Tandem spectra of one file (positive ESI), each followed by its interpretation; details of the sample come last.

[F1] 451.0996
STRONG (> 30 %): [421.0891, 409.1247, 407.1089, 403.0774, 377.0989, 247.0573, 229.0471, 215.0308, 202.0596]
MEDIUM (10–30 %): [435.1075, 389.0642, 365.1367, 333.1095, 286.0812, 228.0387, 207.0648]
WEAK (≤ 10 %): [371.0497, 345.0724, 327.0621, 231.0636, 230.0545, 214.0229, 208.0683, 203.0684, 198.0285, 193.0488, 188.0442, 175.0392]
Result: The ion is C22H20NaO9+. Another ion of the same compound would help confirm this. Retention time: 4.4 min.

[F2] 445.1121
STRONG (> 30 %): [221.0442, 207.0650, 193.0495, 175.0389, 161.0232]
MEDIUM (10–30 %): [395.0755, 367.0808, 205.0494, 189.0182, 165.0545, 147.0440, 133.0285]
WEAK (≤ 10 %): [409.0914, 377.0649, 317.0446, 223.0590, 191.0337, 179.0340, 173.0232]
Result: Ion formula probably C22H21O10+. Retention time: 4.4 min.
Peaks:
- m/z 133.0285 C8H5O2+
- m/z 147.0440 C9H7O2+
- m/z 161.0232 C9H5O3+
- m/z 165.0545 C9H9O3+
- m/z 175.0389 C10H7O3+
- m/z 179.0340 C9H7O4+
- m/z 191.0337 C10H7O4+
- m/z 193.0495 C10H9O4+
- m/z 205.0494 C11H9O4+
- m/z 207.0650 C11H11O4+
- m/z 221.0442 C11H9O5+
- m/z 367.0808 C20H15O7+ (C2H6O3 lost)
- m/z 409.0914 C22H17O8+ (2 H2O lost)

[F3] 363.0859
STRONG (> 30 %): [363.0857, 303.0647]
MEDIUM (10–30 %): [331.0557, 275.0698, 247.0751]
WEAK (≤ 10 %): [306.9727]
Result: Ion formula probably C21H15O6+. Retention time: 4.4 min.

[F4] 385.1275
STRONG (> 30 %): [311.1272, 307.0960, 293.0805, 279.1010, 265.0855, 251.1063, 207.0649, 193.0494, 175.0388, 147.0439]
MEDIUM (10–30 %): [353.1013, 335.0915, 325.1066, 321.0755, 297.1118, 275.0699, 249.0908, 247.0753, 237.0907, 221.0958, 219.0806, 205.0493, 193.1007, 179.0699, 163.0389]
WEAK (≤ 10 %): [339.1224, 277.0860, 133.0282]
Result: Ion C21H21O7+, likely [M+H]+ of C21H20O7; structure open. Retention time: 4.4 min.
Peaks:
- m/z 133.0282 C8H5O2+
- m/z 147.0439 C9H7O2+
- m/z 163.0389 C9H7O3+
- m/z 175.0388 C10H7O3+
- m/z 179.0699 C10H11O3+
- m/z 193.0494 C10H9O4+
- m/z 193.1007 C15H13+
- m/z 205.0493 C11H9O4+
- m/z 207.0649 C11H11O4+
- m/z 219.0806 C16H11O+
- m/z 221.0958 C16H13O+
- m/z 237.0907 C16H13O2+
- m/z 247.0753 C17H11O2+
- m/z 249.0908 C17H13O2+
- m/z 251.1063 C17H15O2+
- m/z 265.0855 C17H13O3+
- m/z 275.0699 C18H11O3+
- m/z 277.0860 C18H13O3+
- m/z 293.0805 C18H13O4+ (C3H8O3 lost)
- m/z 297.1118 C18H17O4+ (C3H4O3 lost)
- m/z 321.0755 C19H13O5+ (C2H8O2 lost)
- m/z 335.0915 C20H15O5+ (CH6O2 lost)
- m/z 339.1224 C20H19O5+ (CH2O2 lost)

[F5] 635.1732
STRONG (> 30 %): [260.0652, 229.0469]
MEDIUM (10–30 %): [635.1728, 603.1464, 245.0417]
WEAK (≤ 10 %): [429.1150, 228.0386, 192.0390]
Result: Ion formula probably C31H32NaO13+. Retention time: 4.4 min.
Peaks:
- m/z 229.0469 C11H10NaO4+
- m/z 245.0417 C11H10NaO5+
- m/z 260.0652 C12H13NaO5+•
- m/z 635.1728 C31H32NaO13+ precursor

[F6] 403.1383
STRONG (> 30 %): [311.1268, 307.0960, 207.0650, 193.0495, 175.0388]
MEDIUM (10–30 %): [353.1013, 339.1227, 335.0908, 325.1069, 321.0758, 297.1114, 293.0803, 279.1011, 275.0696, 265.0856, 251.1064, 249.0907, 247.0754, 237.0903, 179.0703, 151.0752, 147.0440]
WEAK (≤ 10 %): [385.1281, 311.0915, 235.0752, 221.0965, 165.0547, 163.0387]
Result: Ion C21H23O8+, likely [M+H]+ of C21H22O8; structure open. Retention time: 4.4 min.
Peaks:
- m/z 147.0440 C9H7O2+
- m/z 151.0752 C9H11O2+
- m/z 163.0387 C9H7O3+
- m/z 165.0547 C9H9O3+
- m/z 175.0388 C10H7O3+
- m/z 179.0703 C10H11O3+
- m/z 193.0495 C10H9O4+
- m/z 207.0650 C11H11O4+
- m/z 221.0965 C16H13O+
- m/z 235.0752 C16H11O2+
- m/z 249.0907 C17H13O2+
- m/z 251.1064 C17H15O2+
- m/z 265.0856 C17H13O3+
- m/z 311.0915 C18H15O5+ (C3H8O3 lost)
- m/z 321.0758 C19H13O5+ (C2H10O3 lost)
- m/z 325.1069 C19H17O5+ (C2H6O3 lost)
- m/z 339.1227 C20H19O5+ (CH2O2 + H2O lost)
- m/z 385.1281 C21H21O7+ (H2O lost)

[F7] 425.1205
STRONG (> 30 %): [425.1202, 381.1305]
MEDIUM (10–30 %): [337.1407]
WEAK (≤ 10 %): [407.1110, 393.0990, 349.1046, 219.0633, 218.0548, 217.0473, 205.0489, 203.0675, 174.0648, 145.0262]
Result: Ion formula probably C21H22NaO8+. Retention time: 4.5 min.
Peaks:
- m/z 145.0262 C7H6NaO2+
- m/z 203.0675 C10H12NaO3+
- m/z 217.0473 C10H10NaO4+
- m/z 218.0548 C10H11NaO4+•
- m/z 219.0633 C10H12NaO4+
- m/z 337.1407 C19H22NaO4+ (C2O4 lost)
- m/z 349.1046 C19H18NaO5+ (C2H4O3 lost)
- m/z 381.1305 C20H22NaO6+ (CO2 lost)
- m/z 407.1110 C21H20NaO7+ (H2O lost)
- m/z 425.1202 C21H22NaO8+ precursor

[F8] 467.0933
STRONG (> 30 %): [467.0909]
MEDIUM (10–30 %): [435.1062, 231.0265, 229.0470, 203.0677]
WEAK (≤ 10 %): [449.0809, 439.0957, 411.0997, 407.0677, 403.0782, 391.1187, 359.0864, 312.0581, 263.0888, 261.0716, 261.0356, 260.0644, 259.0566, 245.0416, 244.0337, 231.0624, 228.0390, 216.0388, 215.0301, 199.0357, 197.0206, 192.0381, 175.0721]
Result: Mass differences fit CH2O2 + H2O to 403.0782. Ranked ion formulas (unconfirmed): C20H23N2O7S2+ 0.34. Retention time: 4.5 min.

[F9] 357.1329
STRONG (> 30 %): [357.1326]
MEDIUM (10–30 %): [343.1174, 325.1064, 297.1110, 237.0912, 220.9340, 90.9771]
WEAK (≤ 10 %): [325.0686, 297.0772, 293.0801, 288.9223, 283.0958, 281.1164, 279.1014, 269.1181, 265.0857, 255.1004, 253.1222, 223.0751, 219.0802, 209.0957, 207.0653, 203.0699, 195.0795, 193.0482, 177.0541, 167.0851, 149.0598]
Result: The ion is C20H21O6+. Retention time: 4.5 min.

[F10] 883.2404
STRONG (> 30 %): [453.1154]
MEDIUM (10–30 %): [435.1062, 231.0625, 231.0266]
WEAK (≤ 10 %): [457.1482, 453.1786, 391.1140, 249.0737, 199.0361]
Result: Ion formula probably C44H44NaO18+. Retention time: 4.5 min.
Peaks:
- m/z 199.0361 C10H8NaO3+
- m/z 231.0266 C10H8NaO5+
- m/z 231.0625 C11H12NaO4+
- m/z 249.0737 C11H14NaO5+
- m/z 435.1062 C22H20NaO8+
- m/z 453.1154 C22H22NaO9+
- m/z 457.1482 C22H26NaO9+

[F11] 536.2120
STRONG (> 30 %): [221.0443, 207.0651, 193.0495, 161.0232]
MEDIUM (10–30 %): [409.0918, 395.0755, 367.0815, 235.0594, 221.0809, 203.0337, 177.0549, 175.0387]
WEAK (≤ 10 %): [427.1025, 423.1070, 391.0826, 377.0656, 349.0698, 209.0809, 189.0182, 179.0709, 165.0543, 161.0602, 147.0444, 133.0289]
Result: Ion C26H34NO11+, likely [M+NH4]+ of C26H30O11; structure open. Retention time: 4.6 min.
Peaks:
- m/z 133.0289 C8H5O2+
- m/z 147.0444 C9H7O2+
- m/z 161.0232 C9H5O3+
- m/z 161.0602 C10H9O2+
- m/z 165.0543 C9H9O3+
- m/z 175.0387 C10H7O3+
- m/z 177.0549 C10H9O3+
- m/z 179.0709 C10H11O3+
- m/z 193.0495 C10H9O4+
- m/z 203.0337 C11H7O4+
- m/z 207.0651 C11H11O4+
- m/z 209.0809 C11H13O4+
- m/z 221.0443 C11H9O5+
- m/z 221.0809 C12H13O4+
- m/z 423.1070 C23H19O8+

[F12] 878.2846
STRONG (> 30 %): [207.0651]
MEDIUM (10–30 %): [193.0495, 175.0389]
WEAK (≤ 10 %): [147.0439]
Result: Ion formula probably C44H48NO18+. Another ion of the same compound would help confirm this. Retention time: 4.6 min.
Peaks:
- m/z 147.0439 C9H7O2+
- m/z 175.0389 C10H7O3+
- m/z 193.0495 C10H9O4+
- m/z 207.0651 C11H11O4+

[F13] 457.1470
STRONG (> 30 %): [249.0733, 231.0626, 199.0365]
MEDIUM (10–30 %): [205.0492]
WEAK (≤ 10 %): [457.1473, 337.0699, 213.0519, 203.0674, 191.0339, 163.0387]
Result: Ion C22H26NaO9+, likely [M+Na]+ of C22H26O9; structure open. Retention time: 4.6 min.
Peaks:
- m/z 163.0387 C9H7O3+
- m/z 191.0339 C10H7O4+
- m/z 199.0365 C10H8NaO3+
- m/z 203.0674 C10H12NaO3+
- m/z 205.0492 C11H9O4+
- m/z 213.0519 C11H10NaO3+
- m/z 231.0626 C11H12NaO4+
- m/z 249.0733 C11H14NaO5+
- m/z 337.0699 C17H14NaO6+
- m/z 457.1473 C22H26NaO9+ precursor

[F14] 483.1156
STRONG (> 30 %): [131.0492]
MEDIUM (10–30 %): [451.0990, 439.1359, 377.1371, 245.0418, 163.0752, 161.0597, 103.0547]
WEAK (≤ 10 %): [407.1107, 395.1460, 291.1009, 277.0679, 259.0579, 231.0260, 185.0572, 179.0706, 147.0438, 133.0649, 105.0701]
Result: Fragments with one fitting formula: 105.0701 C8H9+, 103.0547 C8H7+. Retention time: 4.6 min.

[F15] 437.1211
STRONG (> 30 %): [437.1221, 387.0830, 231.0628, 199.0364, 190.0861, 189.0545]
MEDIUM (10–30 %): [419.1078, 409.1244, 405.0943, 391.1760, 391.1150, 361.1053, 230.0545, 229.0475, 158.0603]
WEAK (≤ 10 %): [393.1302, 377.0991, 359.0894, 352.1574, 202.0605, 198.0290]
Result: Ion C22H22NaO8+, likely [M+Na]+ of C22H22O8; structure open. Retention time: 4.6 min.
Peaks:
- m/z 189.0545 C11H9O3+
- m/z 199.0364 C10H8NaO3+
- m/z 229.0475 C11H10NaO4+
- m/z 230.0545 C11H11NaO4+•
- m/z 231.0628 C11H12NaO4+
- m/z 359.0894 C20H16NaO5+ (C2H6O3 lost)
- m/z 361.1053 C20H18NaO5+ (C2H4O3 lost)
- m/z 391.1150 C21H20NaO6+ (CH2O2 lost)
- m/z 405.0943 C21H18NaO7+ (CH4O lost)
- m/z 437.1221 C22H22NaO8+ precursor

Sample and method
Organism: Stachytarpheta cayennensis
Instrument: Q Exactive
Preparation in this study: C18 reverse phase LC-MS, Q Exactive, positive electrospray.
Sample: latitude and longitude as deposited: 21.64 N, 158.06 W; method: C18 reverse phase, positive mode, Q Exactive; material: plant; extract: methanol-water (4:1)
Project: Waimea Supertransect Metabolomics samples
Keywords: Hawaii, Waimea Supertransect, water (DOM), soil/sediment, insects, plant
